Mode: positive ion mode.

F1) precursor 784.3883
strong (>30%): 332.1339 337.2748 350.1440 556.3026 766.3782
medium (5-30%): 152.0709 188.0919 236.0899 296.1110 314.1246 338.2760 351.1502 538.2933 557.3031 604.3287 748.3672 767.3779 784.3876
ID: Neutral losses: H2O to 766.3782, 2 H2O to 748.3672, C6H12O6 to 604.3287. No confident formula. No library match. tR 396 s.

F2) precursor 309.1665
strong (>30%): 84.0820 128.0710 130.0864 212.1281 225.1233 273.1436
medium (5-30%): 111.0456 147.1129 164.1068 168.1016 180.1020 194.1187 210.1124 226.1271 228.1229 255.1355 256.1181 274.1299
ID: Likely fructosyl-lysine, NC(CCCCNCC(=O)C(O)C(O)C(O)CO)C(=O)O (C12H24N2O7, [M+H]+). Class: Carboxylic acids and derivatives. tR 14 s.
Assigned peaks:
  84.0820 C5H10N+
  128.0710 C6H10NO2+
  130.0864 C6H12NO2+ (*CCCCC(N)C(=O)O)
  147.1129 C6H15N2O2+ (*NCCCCC(N)C(=O)O)
  164.1068 C10H14NO+
  168.1016 C9H14NO2+
  180.1020 C10H14NO2+
  194.1187 C11H16NO2+
  210.1124 C11H16NO3+ (CH9NO4 lost)
  212.1281 C11H18NO3+ (CH7NO4 lost)
  225.1233 C11H17N2O3+ (CH8O4 lost)
  228.1229 C11H18NO4+ (CH7NO3 lost)
  255.1355 C12H19N2O4+ (3 H2O lost)
  256.1181 C12H18NO5+ (2 H2O + NH3 lost)
  274.1299 C12H20NO6+ (H2O + NH3 lost)
Candidates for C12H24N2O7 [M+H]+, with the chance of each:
  fructosyl-lysine, NC(CCCCNCC(=O)C(O)C(O)C(O)CO)C(=O)O (0.79)
  something else (0.21)

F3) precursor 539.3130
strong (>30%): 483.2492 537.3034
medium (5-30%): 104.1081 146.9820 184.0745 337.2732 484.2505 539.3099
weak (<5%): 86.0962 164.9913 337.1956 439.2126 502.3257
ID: Neutral losses: C4H8 to 483.2492. Low-mass fragments fit 104.1081 C5H14NO+. No confident formula. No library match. tR 412 s.

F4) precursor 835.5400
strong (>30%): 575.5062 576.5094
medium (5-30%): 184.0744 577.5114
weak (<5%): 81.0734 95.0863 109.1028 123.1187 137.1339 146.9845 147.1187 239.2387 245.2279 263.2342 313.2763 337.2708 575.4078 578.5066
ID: Tentatively the lipid PI 34:2 (C43H79O13P, [M+H]+). tR 592 s.
Assigned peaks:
  184.0744 C9H12O4+•
  239.2387 C16H31O+
  313.2763 C19H37O3+
  575.5062 C37H67O4+

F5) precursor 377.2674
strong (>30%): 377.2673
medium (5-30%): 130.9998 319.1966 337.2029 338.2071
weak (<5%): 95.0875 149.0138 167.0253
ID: Tentative composition C21H38NaO4+. This scan alone may not settle the call. tR 489 s.

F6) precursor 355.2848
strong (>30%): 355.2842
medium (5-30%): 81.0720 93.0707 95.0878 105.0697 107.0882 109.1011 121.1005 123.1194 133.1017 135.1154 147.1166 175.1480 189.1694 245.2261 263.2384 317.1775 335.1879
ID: Ion C21H39O4+, likely [M+H]+ of C21H38O4; structure open. tR 491 s.

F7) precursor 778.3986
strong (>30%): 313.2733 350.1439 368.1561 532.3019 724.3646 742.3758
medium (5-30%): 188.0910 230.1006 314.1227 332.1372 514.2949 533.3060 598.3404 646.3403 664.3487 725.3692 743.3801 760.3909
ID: Neutral losses: H2O to 760.3909, 2 H2O to 742.3758. No confident formula. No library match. tR 401 s.

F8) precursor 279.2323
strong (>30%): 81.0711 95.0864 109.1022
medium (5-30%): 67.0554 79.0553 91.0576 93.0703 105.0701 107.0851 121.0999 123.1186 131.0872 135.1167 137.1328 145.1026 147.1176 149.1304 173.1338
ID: Ion formula C18H31O2+; adduct and structure open. This scan alone may not settle the call. tR 422 s.
Assigned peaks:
  79.0553 C6H7+
  81.0711 C6H9+
  93.0703 C7H9+
  95.0864 C7H11+
  105.0701 C8H9+
  107.0851 C8H11+
  109.1022 C8H13+
  135.1167 C10H15+
  137.1328 C10H17+
  145.1026 C11H13+
  147.1176 C11H15+

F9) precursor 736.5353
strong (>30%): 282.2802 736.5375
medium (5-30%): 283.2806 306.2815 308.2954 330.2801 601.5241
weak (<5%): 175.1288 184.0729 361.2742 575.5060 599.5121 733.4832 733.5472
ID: Tentative composition C42H74NO9+. This scan alone may not settle the call. tR 596 s.
Assigned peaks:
  282.2802 C18H36NO+
  306.2815 C20H36NO+
  308.2954 C20H38NO+
  330.2801 C22H36NO+
  361.2742 C23H37O3+
  575.5060 C37H67O4+
  601.5241 C39H69O4+
  736.5375 C42H74NO9+ precursor

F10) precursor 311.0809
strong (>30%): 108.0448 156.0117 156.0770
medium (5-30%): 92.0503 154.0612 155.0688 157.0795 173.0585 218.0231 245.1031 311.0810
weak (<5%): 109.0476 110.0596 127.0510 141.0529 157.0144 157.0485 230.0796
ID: Likely Sulfadimethoxine, COc1cc(NS(=O)(=O)c2ccc(N)cc2)nc(OC)n1 (C12H14N4O4S, [M+H]+). Class: Benzene and substituted derivatives. tR 262 s.
Assigned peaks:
  92.0503 C6H6N+ (*c1ccc(N)cc1)
  108.0448 C6H6NO+
  154.0612 C6H8N3O2+ (*Nc1cc(OC)nc(OC)n1)
  156.0117 C6H6NO2S+ (*S(=O)(=O)c1ccc(N)cc1)
  156.0770 C6H10N3O2+ (*Nc1cc(OC)nc(OC)n1)
  218.0231 C6H8N3O4S+ (*S(=O)(=O)Nc1cc(OC)nc(OC)n1)
  245.1031 C12H13N4O2+ (H2O2S lost)
  311.0810 C12H15N4O4S+ precursor
Candidates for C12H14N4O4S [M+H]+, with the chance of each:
  Sulfadimethoxine, COc1cc(NS(=O)(=O)c2ccc(N)cc2)nc(OC)n1 (0.79)
  sulphamoprine, COc1cc(OC)nc(NS(=O)(=O)c2ccc(N)cc2)n1 (0.09)
  Sulfadoxine, COc1ncnc(NS(=O)(=O)c2ccc(N)cc2)c1OC (0.05)
  something else (0.07)

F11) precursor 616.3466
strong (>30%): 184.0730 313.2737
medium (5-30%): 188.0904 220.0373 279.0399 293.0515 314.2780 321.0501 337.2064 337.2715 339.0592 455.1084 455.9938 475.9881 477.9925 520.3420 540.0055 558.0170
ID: Ion C27H55NO12P+, likely [M+H]+ of C27H54NO12P; structure open. This scan alone may not settle the call. tR 403 s.
Assigned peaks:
  184.0730 C5H15NO4P+
  220.0373 C7H11NO5P+
  313.2737 C19H37O3+
  520.3420 C26H51NO7P+ (CH4O5 lost)
Candidates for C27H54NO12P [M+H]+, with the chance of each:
  CCCCCCCCCCCCCCCC(=O)OCC(O)COP(=O)(O)OCCNCC1(O)OCC(O)C(O)C1O (0.18)
  CCCCCCCCCCCCCCCC(=O)OC(CO)COP(=O)(O)OCCNCC1(O)OCC(O)C(O)C1O (0.08)
  something else (0.74)

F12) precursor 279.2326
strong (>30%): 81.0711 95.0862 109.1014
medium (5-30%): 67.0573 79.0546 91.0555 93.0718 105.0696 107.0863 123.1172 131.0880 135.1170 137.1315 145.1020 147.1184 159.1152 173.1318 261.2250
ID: Probably FA 18:3, C18H30O2, as [M+H]+. tR 492 s.
Assigned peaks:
  79.0546 C6H7+
  81.0711 C6H9+
  95.0862 C7H11+
  105.0696 C8H9+
  107.0863 C8H11+
  109.1014 C8H13+
  123.1172 C9H15+
  135.1170 C10H15+
  145.1020 C11H13+

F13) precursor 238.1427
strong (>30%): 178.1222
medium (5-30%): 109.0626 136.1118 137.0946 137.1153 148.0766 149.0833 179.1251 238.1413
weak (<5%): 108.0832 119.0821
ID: Ion C13H20NO3+, likely [M+H]+ of C13H19NO3; structure open. tR 324 s.
Assigned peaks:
  136.1118 C9H14N+
  148.0766 C9H10NO+ (C4H10O2 lost)
  178.1222 C11H16NO+ (C2H4O2 lost)

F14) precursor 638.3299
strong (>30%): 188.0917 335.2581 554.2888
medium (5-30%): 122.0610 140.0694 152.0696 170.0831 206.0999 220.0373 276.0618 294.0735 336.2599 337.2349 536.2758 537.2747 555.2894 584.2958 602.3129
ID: Tentatively Hexosyl LPE 18:3, CCC=CCC=CCC=CCCCCCCCC(=O)OC(CO)COP(=O)(O)OCCNC1OC(CO)C(O)C(O)C1O or a related isomer (C29H52NO12P, [M+H]+). Class: Glycerophospholipids. tR 383 s.
Assigned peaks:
  122.0610 C7H8NO+
  188.0917 C8H14NO4+
  220.0373 C7H11NO5P+
  294.0735 C10H17NO7P+
  335.2581 C21H35O3+
  554.2888 C28H45NO8P+ (CH8O4 lost)
  602.3129 C29H49NO10P+ (2 H2O lost)
Candidates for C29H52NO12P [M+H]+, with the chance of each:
  Hexosyl LPE 18:3, CCC=CCC=CCC=CCCCCCCCC(=O)OC(CO)COP(=O)(O)OCCNC1OC(CO)C(O)C(O)C1O (0.19)
  CCC=CCC=CCC=CCCCCCCCC(=O)OCC(O)COP(=O)(O)OCCNCC1(O)OCC(O)C(O)C1O (in silico) (0.07)
  CCC=CCC=CCC=CCCCCCCCC(=O)OC(CO)COP(=O)(O)OCCNCC1(O)OCC(O)C(O)C1O (in silico) (0.04)
  something else (0.70)

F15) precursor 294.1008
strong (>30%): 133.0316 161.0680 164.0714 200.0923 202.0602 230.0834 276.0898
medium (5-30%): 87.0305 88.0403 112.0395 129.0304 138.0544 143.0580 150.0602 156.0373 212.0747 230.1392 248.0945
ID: Tentative composition C11H20NO6S+. Class: Carboxylic acids and derivatives. tR 17 s.
Assigned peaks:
  88.0403 C3H6NO2+
  112.0395 C5H6NO2+
  133.0316 C5H9O2S+
  138.0544 C7H8NO2+
  164.0714 C9H10NO2+
  200.0923 C9H14NO4+ (C2H6O2S lost)
  212.0747 C10H14NO2S+ (CH6O4 lost)
  230.1392 C11H20NO4+ (O2S lost)
  248.0945 C10H18NO4S+ (CH2O2 lost)
  276.0898 C11H18NO5S+ (H2O lost)

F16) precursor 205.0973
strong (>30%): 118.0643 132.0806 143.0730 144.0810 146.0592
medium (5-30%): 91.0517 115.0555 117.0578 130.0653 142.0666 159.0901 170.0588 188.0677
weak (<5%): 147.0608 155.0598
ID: Ion formula C11H13N2O2+; adduct and structure open. This scan alone may not settle the call. tR 54 s.

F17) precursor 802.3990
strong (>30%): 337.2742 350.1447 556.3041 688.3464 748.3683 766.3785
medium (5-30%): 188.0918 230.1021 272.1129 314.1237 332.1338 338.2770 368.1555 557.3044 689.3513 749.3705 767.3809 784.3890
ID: Neutral losses: H2O to 784.3890, 2 H2O to 766.3785, 3 H2O to 748.3683. No confident formula. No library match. tR 386 s.

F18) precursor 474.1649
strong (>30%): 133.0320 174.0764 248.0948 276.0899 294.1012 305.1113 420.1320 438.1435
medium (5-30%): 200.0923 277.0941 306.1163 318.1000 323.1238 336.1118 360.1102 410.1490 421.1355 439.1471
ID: Neutral losses: 2 H2O to 438.1435, CH2O2 + H2O to 410.1490, C6H12O6 to 294.1012. No confident formula. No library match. tR 23 s.

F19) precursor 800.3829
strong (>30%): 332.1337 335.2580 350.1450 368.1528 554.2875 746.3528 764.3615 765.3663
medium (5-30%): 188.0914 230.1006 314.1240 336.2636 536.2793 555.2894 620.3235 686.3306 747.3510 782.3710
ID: Neutral losses: H2O to 782.3710, 2 H2O to 764.3615, 3 H2O to 746.3528, C6H12O6 to 620.3235. No confident formula. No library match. tR 372 s.

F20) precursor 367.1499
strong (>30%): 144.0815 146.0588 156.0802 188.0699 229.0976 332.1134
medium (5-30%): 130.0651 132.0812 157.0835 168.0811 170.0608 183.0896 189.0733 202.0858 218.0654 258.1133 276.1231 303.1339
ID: Likely 1-beta-D-Glucopyranosyl-L-tryptophan, NC(Cc1cn(C2OC(CO)C(O)C(O)C2O)c2ccccc12)C(=O)O (C17H22N2O7, [M+H]+). Class: Nucleoside and nucleotide analogues. tR 52 s.
Assigned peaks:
  130.0651 C9H8N+ indolylmethyl (quinolinium)
  132.0812 C9H10N+
  144.0815 C10H10N+
  156.0802 C11H10N+
  168.0811 C12H10N+
  170.0608 C11H8NO+
  183.0896 C9H13NO3+•
  202.0858 C12H12NO2+
  218.0654 C8H12NO6+
  229.0976 C13H13N2O2+
  258.1133 C15H16NO3+
  276.1231 C15H18NO4+ (C2H5NO3 lost)
  303.1339 C16H19N2O4+ (CH2O2 + H2O lost)
  332.1134 C17H18NO6+ (H2O + NH3 lost)
Candidates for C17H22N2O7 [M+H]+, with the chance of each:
  1-beta-D-Glucopyranosyl-L-tryptophan, NC(Cc1cn(C2OC(CO)C(O)C(O)C2O)c2ccccc12)C(=O)O (0.71)
  Tryptophan 2-C-mannoside, NC(Cc1c(C2OC(CO)C(O)C(O)C2O)[nH]c2ccccc12)C(=O)O (0.09)
  something else (0.20)

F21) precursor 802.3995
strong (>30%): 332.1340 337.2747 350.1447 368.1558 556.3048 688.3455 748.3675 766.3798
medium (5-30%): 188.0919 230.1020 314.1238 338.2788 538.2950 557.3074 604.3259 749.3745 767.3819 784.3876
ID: Neutral losses: H2O to 784.3876, 2 H2O to 766.3798, 3 H2O to 748.3675. No confident formula. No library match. tR 388 s.

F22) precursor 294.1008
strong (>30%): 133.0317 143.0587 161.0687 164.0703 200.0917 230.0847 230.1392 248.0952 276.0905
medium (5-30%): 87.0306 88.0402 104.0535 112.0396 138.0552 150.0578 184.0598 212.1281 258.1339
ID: Tentative composition C11H20NO6S+. Class: Carboxylic acids and derivatives. tR 21 s.
Assigned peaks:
  88.0402 C3H6NO2+
  104.0535 C4H10NS+
  112.0396 C5H6NO2+
  133.0317 C5H9O2S+
  138.0552 C7H8NO2+
  150.0578 C5H12NO2S+
  164.0703 C9H10NO2+
  200.0917 C9H14NO4+ (C2H6O2S lost)
  212.1281 C11H18NO3+ (H2O3S lost)
  230.0847 C10H16NO3S+ (CH2O2 + H2O lost)
  230.1392 C11H20NO4+ (O2S lost)
  248.0952 C10H18NO4S+ (CH2O2 lost)
  276.0905 C11H18NO5S+ (H2O lost)

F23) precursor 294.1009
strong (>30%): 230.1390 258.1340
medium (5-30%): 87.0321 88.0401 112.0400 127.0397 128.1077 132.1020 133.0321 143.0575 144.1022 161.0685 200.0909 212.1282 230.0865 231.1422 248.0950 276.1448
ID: Tentative composition C11H20NO6S+. Class: Carboxylic acids and derivatives. This scan alone may not settle the call. tR 23 s.
Assigned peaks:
  88.0401 C3H6NO2+
  112.0400 C5H6NO2+
  127.0397 C6H7O3+
  128.1077 C7H14NO+
  132.1020 C6H14NO2+
  133.0321 C5H9O2S+
  144.1022 C7H14NO2+
  212.1282 C11H18NO3+ (H2O3S lost)
  230.1390 C11H20NO4+ (O2S lost)
  248.0950 C10H18NO4S+ (CH2O2 lost)

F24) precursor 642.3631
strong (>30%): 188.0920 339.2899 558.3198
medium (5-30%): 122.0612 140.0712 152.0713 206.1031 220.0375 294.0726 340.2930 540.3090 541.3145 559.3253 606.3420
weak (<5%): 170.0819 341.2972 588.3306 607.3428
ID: Low-mass fragments fit 152.0713 C8H10NO2+, 140.0712 C7H10NO2+, 122.0612 C7H8NO+. No confident formula. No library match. tR 418 s.

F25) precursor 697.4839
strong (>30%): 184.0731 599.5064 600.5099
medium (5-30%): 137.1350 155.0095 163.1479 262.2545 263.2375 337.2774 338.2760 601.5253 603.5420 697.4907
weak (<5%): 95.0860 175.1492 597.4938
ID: Neutral losses: H3PO4 to 599.5064. Low-mass fragments fit 163.1479 C12H19+. No confident formula. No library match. tR 581 s.

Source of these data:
Source given for the study: food metagenome
MS platform: maXis
Material: food
Method: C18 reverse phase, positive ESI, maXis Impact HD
Extract: ethanol-water
Project: GFOP - Food - Plate1-26;28
Accession: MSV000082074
